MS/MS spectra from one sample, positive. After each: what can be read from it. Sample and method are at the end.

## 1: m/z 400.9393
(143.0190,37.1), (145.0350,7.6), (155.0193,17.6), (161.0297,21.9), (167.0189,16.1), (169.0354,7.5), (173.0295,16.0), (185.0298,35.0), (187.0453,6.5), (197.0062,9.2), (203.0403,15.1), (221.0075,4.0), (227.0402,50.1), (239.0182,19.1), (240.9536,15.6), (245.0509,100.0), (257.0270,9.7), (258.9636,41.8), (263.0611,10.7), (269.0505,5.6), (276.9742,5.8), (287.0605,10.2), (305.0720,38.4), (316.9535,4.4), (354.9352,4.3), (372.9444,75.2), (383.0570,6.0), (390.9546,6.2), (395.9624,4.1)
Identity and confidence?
Reads as inorganic or metal-containing ion. A better scan would help confirm this. Retention 0.3 min.

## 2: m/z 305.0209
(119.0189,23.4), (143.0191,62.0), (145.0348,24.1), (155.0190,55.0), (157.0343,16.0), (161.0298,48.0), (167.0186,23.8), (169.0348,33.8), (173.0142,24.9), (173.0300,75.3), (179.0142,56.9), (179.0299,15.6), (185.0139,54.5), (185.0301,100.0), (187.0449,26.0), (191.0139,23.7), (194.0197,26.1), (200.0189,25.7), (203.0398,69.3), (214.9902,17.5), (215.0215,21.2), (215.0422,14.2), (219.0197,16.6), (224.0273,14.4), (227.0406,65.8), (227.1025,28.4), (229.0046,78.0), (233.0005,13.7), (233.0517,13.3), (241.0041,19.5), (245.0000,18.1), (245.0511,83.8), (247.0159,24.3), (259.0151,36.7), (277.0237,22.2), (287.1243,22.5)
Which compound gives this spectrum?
Precursor loses CH2O2 to 259.0151, C2H4O2 to 245.0000, CH2O2 + H2O to 241.0041, C3H2O3 to 219.0197. Retention 0.3 min.

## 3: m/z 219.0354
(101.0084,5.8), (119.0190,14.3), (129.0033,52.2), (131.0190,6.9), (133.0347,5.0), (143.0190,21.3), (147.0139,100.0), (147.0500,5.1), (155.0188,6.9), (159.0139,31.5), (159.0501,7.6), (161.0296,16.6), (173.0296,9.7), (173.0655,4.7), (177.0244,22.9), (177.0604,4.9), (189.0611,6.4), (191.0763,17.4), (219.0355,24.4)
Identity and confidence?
Precursor loses C2H2O to 177.0244, C2H4O2 to 159.0139. Retention 0.3 min.

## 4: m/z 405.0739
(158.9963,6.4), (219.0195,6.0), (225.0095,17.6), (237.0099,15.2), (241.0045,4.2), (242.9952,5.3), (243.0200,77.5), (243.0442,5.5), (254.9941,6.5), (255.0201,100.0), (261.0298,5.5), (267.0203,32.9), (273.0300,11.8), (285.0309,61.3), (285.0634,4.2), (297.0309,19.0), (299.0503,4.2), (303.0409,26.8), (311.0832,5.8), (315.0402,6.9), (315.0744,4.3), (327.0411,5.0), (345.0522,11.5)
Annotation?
Precursor loses C2H4O2 to 345.0522, C6H12O6 to 225.0095. Retention 0.3 min.

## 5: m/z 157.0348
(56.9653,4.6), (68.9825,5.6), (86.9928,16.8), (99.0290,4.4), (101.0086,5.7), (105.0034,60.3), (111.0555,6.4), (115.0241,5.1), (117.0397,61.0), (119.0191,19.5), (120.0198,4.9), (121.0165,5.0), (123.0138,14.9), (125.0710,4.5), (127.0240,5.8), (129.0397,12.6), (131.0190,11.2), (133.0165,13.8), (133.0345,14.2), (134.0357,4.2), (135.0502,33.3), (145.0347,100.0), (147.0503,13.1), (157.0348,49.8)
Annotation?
Precursor loses CO to 129.0397. Retention 0.3 min.

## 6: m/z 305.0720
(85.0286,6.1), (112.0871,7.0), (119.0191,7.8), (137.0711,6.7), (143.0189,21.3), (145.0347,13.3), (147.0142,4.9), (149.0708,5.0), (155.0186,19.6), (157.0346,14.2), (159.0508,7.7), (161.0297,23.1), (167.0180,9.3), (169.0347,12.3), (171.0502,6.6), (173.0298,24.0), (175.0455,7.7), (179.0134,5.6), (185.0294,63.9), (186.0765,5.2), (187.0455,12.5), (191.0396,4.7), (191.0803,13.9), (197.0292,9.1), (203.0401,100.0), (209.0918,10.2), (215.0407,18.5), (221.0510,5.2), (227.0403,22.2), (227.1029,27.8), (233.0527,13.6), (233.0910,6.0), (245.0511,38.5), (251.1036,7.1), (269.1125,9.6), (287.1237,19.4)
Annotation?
Tentative formulas, best first: C11H18N2O4PS+ (59% of fragment height). Precursor loses C2H4O2 to 245.0511, C5H8O4 to 173.0298, C6H10O5 to 143.0189. By mass alone: 137.0711 C7H9N2O+, 85.0286 C4H5O2+. Retention 0.3 min.

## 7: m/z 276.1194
(69.0340,5.1) (C4H5O+), (74.0716,9.2), (85.0285,8.4) (C4H5O2+), (86.0966,8.6) (C5H12N+), (88.0398,4.2) (C3H6NO2+), (90.0549,3.4) (C3H8NO2+), (97.0287,5.9) (C5H5O2+), (98.0602,3.3) (C5H8NO+), (99.0441,3.4) (C5H7O2+), (114.0662,17.8) (C4H8N3O+), (125.0709,3.3) (C6H9N2O+), (127.0392,4.2) (C6H7O3+), (132.0768,7.4) (C4H10N3O2+), (132.1023,5.6) (C6H14NO2+), (138.0555,3.0) (C7H8NO2+), (143.0193,5.8), (155.0192,3.0), (156.0194,2.7), (161.0298,3.0), (170.0568,4.4) (C6H8N3O3+), (173.0301,2.6), (174.0317,4.7), (186.0304,3.7), (186.0873,9.5) (C7H12N3O3+ (C3H6O3 lost)), (192.0768,2.3) (C9H10N3O2+ (CH8O4 lost)), (212.1288,5.1), (216.0443,3.1), (216.0985,3.3) (C8H14N3O4+ (C2H4O2 lost)), (230.1384,13.0), (232.1292,2.6) (C9H18N3O4+ (CO2 lost)), (240.0997,3.3), (244.0978,3.5), (258.0878,3.7), (258.1097,7.9), (258.1354,10.7), (276.1202,100.0) (C10H18N3O6+ (precursor))
What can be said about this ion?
Best ion formula, uncertain: C10H18N3O6+. A better scan would help confirm this. Retention 0.4 min.

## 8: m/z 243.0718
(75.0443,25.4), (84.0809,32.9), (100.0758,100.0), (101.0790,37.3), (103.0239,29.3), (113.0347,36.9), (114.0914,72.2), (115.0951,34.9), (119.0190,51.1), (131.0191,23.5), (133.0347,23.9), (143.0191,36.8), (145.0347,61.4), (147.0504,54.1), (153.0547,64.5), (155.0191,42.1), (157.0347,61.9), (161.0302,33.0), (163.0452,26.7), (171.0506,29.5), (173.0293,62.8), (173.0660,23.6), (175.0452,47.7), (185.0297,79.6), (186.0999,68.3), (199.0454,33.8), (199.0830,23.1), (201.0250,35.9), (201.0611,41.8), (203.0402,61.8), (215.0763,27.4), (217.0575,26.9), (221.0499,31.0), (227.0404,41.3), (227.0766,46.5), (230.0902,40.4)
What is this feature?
Precursor loses CO to 215.0763, C2H2O to 201.0611, C3H6 to 201.0250, CO2 to 199.0830. By mass alone: 113.0347 C4H5N2O2+, 75.0443 C3H7O2+. Retention 0.4 min.

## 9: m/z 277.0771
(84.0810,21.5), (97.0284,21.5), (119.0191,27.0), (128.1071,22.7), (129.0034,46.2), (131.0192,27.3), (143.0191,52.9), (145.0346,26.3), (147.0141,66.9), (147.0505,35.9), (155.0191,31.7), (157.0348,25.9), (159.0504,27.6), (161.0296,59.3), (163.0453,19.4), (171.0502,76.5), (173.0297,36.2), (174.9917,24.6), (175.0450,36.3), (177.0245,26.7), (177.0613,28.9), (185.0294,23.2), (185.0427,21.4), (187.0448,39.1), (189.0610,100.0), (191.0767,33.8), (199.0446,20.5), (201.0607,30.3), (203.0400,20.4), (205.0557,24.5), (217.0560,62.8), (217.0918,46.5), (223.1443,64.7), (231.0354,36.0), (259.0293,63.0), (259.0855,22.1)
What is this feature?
Precursor loses C2H6O to 231.0354, C2H4O2 to 217.0560, C3H2O3 to 191.0767, C6H10O4 to 131.0192. By mass alone: 84.0810 C5H10N+. Retention 0.4 min.

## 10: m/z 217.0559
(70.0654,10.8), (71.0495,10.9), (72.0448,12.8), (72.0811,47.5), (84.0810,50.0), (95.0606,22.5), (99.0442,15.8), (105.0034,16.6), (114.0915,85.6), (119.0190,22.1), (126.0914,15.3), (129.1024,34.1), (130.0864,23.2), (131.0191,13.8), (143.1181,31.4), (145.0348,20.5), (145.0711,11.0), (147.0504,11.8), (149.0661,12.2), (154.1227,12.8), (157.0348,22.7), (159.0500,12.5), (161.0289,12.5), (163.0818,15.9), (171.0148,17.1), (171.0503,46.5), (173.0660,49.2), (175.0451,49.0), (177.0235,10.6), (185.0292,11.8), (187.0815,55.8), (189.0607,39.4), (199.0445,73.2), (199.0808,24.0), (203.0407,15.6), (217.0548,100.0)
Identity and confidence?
Precursor loses H2O to 199.0445, C2H2O to 175.0451, CO2 to 173.0660, CH2O2 to 171.0503. Retention 0.4 min.

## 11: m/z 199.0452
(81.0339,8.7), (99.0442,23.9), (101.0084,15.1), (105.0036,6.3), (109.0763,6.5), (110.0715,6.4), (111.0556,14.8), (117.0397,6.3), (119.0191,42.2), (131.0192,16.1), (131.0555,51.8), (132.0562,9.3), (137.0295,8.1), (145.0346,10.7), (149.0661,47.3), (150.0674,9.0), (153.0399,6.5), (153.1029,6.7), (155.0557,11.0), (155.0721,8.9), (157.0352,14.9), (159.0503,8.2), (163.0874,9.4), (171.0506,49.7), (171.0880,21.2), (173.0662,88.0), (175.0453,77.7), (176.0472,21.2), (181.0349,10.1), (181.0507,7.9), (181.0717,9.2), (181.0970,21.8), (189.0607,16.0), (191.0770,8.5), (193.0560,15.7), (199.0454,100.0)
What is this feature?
Precursor loses H2O to 181.0349, CO to 171.0506, C2H2O to 157.0352, CO2 to 155.0557. Retention 0.4 min.

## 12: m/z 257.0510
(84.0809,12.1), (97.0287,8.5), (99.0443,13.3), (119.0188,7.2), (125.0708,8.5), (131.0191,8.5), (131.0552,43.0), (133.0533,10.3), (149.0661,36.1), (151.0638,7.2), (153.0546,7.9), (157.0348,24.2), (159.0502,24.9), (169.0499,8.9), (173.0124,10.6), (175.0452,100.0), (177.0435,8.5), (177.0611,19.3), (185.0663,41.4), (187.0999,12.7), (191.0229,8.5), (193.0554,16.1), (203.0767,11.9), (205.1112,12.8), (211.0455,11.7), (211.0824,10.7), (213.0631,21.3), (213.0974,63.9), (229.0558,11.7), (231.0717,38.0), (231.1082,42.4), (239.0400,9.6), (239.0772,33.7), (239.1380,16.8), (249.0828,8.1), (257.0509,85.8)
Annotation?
Precursor loses CO to 229.0558, CH2O2 to 211.0455. Retention 0.4 min.

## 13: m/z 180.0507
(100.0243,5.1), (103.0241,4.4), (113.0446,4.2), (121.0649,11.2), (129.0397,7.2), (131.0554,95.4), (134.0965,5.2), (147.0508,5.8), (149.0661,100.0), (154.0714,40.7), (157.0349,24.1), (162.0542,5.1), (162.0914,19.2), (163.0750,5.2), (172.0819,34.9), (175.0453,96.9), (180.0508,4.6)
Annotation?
No annotation. Retention 0.4 min.

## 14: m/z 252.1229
(72.0811,3.1) (C4H10N+), (84.0811,2.3) (C5H10N+), (85.0287,3.9) (C4H5O2+), (87.0443,30.4) (C4H7O2+), (97.0289,2.4) (C5H5O2+), (99.0442,2.1) (C5H7O2+), (107.0726,3.4), (114.0921,2.8) (C6H12NO+), (121.0649,9.6) (C8H9O+), (132.0652,1.8) (C5H10NO3+), (136.0622,12.2), (148.0754,4.1) (C9H10NO+), (166.0865,41.9) (C9H12NO2+ (C4H6O2 lost)), (174.0533,4.2), (188.0708,2.1) (C11H10NO2+ (C2H8O2 lost)), (203.0770,2.7), (206.0817,1.8) (C11H12NO3+ (C2H6O lost)), (206.1179,3.1) (C12H16NO2+ (CH2O2 lost)), (229.0931,1.8), (234.0758,2.2), (234.1129,2.9) (C13H16NO3+ (H2O lost)), (234.1969,2.6), (252.1235,100.0) (C13H18NO4+ (precursor))
What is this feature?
The ion is C13H18NO4+. A better scan would help confirm this. Retention 0.5 min.

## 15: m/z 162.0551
(60.0813,3.9), (85.0287,1.0) (C4H5O2+ (C5H3N lost)), (102.0914,1.4), (103.0390,5.6), (105.0335,1.2) (C7H5O+ (C2H3NO lost)), (106.0652,1.2) (C7H8N+ (C2O2 lost)), (116.0491,2.9) (C8H6N+ (CH2O2 lost)), (120.0809,1.7), (134.0601,9.6) (C8H8NO+ (CO lost)), (144.0445,7.0) (C9H6NO+ (H2O lost)), (144.0803,0.6), (162.0551,100.0) (C9H8NO2+ (precursor))
Annotation?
Best ion formula, uncertain: C9H8NO2+. Retention 0.5 min.

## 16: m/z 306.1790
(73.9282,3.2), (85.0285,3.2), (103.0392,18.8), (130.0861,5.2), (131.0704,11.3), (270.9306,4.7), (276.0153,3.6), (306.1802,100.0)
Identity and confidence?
By mass alone: 131.0704 C6H11O3+, 130.0861 C6H12NO2+, 103.0392 C4H7O3+, 85.0285 C4H5O2+. Retention 0.7 min.

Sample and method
Organism or sample type: Homo sapiens
Mass spectrometer: Q Exactive
Study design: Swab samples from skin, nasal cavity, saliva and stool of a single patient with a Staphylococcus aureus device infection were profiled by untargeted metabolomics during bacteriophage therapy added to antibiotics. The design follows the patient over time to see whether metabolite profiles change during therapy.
Run details: extract: ethanol-water (9:1); time: day 9; method: C18 reverse phase, positive ESI, Q Exactive; treatment: bacteriophage therapy with antibiotics; material: feces swab; clinical group: Staphylococcus aureus device infection
Title: Bacteriophage
Keywords: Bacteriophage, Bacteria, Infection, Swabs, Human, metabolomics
